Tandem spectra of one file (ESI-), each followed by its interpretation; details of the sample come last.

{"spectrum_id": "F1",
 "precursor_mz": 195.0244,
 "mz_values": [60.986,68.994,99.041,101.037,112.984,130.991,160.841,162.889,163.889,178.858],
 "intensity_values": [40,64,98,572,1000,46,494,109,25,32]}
Reads as inorganic or metal-containing ion. Estimated probability 0.80. It comes off at 2081 s. CE 21.5.

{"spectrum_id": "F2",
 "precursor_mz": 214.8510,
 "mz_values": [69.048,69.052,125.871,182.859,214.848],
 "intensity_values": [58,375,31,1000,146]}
Reads as inorganic or metal-containing ion. A better scan would help confirm this. Estimated probability 0.78. The spectrum may be mixed. It comes off at 2080 s. CE 21.5.

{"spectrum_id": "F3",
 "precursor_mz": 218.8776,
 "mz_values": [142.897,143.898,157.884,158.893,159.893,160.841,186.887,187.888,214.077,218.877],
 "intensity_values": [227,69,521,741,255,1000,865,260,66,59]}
Reads as inorganic or metal-containing ion. Estimated probability 0.80. It comes off at 2082 s. CE 21.5.

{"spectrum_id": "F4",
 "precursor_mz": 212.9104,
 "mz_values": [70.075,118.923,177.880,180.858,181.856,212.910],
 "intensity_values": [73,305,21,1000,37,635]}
Reads as inorganic or metal-containing ion. Estimated probability 0.80. The spectrum may be mixed. It comes off at 2081 s. CE 21.5.

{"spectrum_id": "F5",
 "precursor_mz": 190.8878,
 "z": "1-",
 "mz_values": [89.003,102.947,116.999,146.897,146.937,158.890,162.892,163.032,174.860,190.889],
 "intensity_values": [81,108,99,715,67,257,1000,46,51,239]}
Reads as inorganic or metal-containing ion. Estimated probability 0.80. It comes off at 2082 s. CE 21.5.

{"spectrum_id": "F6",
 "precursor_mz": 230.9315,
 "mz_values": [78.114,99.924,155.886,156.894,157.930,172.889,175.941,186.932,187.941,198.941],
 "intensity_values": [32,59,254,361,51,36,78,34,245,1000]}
Reads as inorganic or metal-containing ion. Estimated probability 0.80. It comes off at 2081 s. CE 21.5.

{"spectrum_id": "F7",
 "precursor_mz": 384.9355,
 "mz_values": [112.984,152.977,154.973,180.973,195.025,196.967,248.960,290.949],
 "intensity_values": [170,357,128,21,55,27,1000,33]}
Reads as inorganic or metal-containing ion. Estimated probability 0.80. It comes off at 2081 s. CE 21.5.

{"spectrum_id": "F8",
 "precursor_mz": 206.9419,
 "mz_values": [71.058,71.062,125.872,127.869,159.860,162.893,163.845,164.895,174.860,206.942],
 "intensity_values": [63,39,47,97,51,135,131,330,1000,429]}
Reads as inorganic or metal-containing ion. Estimated probability 0.80. The spectrum may be mixed. It comes off at 2081 s. CE 21.5.

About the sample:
Organism: Solanum lycopersicum
MS platform: Thermo Q Exactive Plus Orbitrap
Sample metadata: method: C30 reversed phase, negative mode; extract: isopropanol/chloroform/methanol lipid extraction; strain: Moneymaker; treatment: control (no waterlogging); material: roots
Project: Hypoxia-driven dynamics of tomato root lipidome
